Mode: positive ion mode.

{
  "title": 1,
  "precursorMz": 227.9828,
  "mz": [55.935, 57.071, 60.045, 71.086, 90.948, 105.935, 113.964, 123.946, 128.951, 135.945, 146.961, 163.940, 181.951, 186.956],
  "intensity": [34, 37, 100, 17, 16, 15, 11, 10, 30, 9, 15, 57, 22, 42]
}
Likely inorganic or metal-containing ion. Retention time: 5.1 min.

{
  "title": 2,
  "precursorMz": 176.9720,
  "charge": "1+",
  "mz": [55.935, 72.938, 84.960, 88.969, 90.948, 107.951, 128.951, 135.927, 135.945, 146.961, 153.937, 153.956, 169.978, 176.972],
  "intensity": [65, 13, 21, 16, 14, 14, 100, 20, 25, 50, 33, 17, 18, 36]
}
Likely inorganic or metal-containing ion. Retention time: 5.1 min.

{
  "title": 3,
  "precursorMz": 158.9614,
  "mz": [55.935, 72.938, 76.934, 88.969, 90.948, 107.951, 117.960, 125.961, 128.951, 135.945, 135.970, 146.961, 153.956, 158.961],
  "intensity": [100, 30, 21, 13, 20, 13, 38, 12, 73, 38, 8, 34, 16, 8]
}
Likely inorganic or metal-containing ion. Retention time: 5.2 min.

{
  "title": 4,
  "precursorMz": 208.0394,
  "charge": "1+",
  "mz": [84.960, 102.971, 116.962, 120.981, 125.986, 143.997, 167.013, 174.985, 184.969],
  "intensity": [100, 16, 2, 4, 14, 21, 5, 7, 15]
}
Reads as calcium adduct ion (CaC7H10N3O2+). Retention time: 5.2 min.

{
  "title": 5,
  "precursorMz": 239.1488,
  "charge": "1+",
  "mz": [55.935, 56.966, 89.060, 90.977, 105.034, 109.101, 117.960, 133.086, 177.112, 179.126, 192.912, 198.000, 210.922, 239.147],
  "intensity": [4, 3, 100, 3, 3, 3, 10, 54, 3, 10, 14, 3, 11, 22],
  "ion": ["", "", "C4H9O2+ (piece *CCOCCO)", "", "", "", "", "C6H13O3+ (piece *CCOCCOCCO)", "", "", "", "", "", "C10H23O6+ precursor"]
}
Likely pentaethylene glycol, OCCOCCOCCOCCOCCO (C10H22O6, [M+H]+). Likely class: Organooxygen compounds. Retention time: 5.2 min.
Ranked candidates for C10H22O6 [M+H]+: pentaethylene glycol, OCCOCCOCCOCCOCCO (89%); none of these (11%)

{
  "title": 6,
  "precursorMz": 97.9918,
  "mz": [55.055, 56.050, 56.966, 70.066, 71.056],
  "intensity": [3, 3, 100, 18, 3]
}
Likely inorganic or metal-containing ion. Retention time: 5.2 min.

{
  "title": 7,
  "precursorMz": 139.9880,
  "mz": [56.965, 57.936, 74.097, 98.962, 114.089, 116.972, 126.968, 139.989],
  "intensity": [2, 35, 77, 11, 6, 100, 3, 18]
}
Likely inorganic or metal-containing ion. A better scan would help confirm this. Retention time: 5.2 min.

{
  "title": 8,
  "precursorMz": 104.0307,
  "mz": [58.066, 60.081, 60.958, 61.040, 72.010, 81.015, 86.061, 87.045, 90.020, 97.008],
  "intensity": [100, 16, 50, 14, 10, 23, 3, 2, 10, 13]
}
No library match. Formula: undetermined. Retention time: 5.2 min.

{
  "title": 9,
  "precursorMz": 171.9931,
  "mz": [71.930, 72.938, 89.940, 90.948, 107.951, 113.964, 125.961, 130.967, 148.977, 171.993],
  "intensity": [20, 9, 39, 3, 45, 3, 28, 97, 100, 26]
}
Likely inorganic or metal-containing ion. Retention time: 5.2 min.

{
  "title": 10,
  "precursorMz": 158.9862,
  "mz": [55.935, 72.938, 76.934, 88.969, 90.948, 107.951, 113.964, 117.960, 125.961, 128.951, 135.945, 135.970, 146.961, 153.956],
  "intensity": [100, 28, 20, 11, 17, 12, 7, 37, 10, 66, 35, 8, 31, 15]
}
Likely inorganic or metal-containing ion. Retention time: 5.2 min.

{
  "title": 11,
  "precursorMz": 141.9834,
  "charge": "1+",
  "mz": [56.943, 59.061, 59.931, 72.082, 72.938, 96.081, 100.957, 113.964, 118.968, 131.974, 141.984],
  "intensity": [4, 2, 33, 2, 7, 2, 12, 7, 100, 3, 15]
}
Likely inorganic or metal-containing ion. Retention time: 5.2 min.

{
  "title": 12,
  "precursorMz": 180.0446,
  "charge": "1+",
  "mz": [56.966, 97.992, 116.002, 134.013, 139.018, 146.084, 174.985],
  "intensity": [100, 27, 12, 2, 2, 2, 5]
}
Reads as calcium adduct ion (CaC6H10N3O+). Retention time: 5.2 min.

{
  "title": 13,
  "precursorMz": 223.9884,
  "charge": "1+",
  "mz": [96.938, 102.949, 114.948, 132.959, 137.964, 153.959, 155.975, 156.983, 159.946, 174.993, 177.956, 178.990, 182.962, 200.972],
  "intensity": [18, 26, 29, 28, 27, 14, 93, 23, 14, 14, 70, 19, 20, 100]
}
Likely inorganic or metal-containing ion. Retention time: 5.2 min.

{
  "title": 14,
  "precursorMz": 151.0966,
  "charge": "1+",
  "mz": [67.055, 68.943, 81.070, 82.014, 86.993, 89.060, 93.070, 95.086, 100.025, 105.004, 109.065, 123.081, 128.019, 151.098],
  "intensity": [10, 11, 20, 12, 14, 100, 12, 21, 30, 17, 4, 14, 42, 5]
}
Likely Triethylene glycol, OCCOCCOCCO (C6H14O4, [M+H]+). Retention time: 5.3 min.

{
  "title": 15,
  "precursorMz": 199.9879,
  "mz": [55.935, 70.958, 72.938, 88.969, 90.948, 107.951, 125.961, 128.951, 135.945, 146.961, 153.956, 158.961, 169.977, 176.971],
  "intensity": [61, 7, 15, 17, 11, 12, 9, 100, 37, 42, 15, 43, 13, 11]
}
Likely inorganic or metal-containing ion. Retention time: 5.3 min.

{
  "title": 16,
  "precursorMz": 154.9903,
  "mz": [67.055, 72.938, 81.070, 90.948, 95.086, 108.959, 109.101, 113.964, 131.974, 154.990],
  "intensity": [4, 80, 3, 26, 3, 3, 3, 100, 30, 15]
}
Likely inorganic or metal-containing ion. Retention time: 5.3 min.

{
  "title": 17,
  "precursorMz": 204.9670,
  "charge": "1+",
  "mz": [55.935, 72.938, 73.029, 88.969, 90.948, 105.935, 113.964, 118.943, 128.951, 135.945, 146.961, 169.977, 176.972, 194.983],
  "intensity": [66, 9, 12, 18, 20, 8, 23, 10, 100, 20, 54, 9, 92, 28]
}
Likely inorganic or metal-containing ion. Retention time: 5.3 min.

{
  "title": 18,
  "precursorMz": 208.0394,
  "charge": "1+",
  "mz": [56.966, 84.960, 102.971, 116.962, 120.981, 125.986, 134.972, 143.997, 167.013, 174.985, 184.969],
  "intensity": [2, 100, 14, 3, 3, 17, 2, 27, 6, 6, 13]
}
Reads as calcium adduct ion (CaC7H10N3O2+). Retention time: 5.3 min.

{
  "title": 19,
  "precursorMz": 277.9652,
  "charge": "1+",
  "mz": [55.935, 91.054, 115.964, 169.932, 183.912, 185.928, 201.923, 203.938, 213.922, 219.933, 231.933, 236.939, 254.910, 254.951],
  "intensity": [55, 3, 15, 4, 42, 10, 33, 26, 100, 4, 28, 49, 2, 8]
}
Likely inorganic or metal-containing ion. Retention time: 5.3 min.

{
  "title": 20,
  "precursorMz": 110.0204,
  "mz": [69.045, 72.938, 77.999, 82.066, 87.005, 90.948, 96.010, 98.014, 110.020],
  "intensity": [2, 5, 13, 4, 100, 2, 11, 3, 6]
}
Reads as magnesium adduct ion (MgC2H4N3O+). A better scan would help confirm this. Retention time: 5.4 min.

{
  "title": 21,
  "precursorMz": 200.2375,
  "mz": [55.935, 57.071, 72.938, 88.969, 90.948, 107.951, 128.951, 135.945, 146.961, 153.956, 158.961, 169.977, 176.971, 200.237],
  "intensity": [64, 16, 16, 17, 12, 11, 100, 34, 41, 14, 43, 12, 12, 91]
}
Ion formula C13H30N+; adduct and structure open. A better scan would help confirm this. Much of the strong signal is not assigned to this ion. Retention time: 5.4 min.

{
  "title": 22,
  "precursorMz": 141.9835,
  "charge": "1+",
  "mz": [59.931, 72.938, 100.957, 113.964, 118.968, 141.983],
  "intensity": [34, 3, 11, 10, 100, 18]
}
Likely inorganic or metal-containing ion. Retention time: 5.4 min.

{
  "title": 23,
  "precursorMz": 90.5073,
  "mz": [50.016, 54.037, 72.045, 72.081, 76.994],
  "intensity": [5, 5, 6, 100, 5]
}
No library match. Formula: undetermined. Retention time: 5.4 min.

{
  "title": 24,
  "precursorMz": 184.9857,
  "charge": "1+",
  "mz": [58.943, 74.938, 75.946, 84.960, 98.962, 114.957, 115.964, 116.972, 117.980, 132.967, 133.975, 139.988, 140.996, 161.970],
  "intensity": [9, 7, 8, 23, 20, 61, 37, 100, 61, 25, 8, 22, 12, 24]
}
Likely inorganic or metal-containing ion. Retention time: 5.4 min.

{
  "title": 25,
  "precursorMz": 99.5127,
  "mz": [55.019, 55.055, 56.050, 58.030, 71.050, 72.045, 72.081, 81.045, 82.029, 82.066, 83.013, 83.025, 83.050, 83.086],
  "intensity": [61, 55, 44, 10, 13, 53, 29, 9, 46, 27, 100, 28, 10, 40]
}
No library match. Formula: undetermined. Retention time: 5.4 min.

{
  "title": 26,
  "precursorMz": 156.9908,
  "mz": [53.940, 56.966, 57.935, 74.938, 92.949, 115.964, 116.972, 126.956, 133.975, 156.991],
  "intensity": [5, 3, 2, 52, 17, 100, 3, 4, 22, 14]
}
Likely inorganic or metal-containing ion. Retention time: 5.4 min.

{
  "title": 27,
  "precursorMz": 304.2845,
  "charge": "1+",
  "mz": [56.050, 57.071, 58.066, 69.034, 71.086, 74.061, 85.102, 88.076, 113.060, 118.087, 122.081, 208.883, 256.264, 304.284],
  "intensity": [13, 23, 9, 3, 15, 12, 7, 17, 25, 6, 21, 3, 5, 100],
  "ion": ["C3H6N+", "C4H9+", "C3H8N+", "C4H5O+", "C5H11+", "C3H8NO+", "C6H13+", "C4H10NO+", "C6H9O2+", "C5H12NO2+", "C4H12NO3+", "", "C16H34NO+", "C17H38NO3+ precursor"]
}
Ion C17H38NO3+, likely [M+H]+ of C17H37NO3; structure open. Likely class: Organonitrogen compounds. Retention time: 5.4 min.
Ranked candidates for C17H37NO3 [M+H]+: N,N-bis(2-hydroxyethyl)tridecan-1-amine oxide, CCCCCCCCCCCCC[N+]([O-])(CCO)CCO (49%); none of these (51%)

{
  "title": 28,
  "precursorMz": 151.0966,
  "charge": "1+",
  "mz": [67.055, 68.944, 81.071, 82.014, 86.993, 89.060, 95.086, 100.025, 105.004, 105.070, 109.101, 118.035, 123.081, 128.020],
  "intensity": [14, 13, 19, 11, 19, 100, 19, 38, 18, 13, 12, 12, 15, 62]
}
Tentatively Triethylene glycol, OCCOCCOCCO or a related isomer (C6H14O4, [M+H]+). Much of the strong signal is not assigned to this ion. Retention time: 5.4 min.

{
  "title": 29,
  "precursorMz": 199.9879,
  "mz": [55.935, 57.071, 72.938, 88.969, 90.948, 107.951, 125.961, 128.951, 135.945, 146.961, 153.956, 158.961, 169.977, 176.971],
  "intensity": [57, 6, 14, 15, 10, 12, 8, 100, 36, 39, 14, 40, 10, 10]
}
Likely inorganic or metal-containing ion. Retention time: 5.5 min.

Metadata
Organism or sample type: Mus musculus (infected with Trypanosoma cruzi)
Mass spectrometer: Q Exactive
Study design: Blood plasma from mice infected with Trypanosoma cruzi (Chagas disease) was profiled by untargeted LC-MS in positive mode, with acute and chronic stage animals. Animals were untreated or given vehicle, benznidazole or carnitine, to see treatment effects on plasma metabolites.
Run details: method: polar C18, positive mode, Q Exactive; extract: methanol (100%); treatment: vehicle; health: acute Chagas disease; material: blood plasma; latitude and longitude as deposited: 35.19 N, 97.44 W
Dataset: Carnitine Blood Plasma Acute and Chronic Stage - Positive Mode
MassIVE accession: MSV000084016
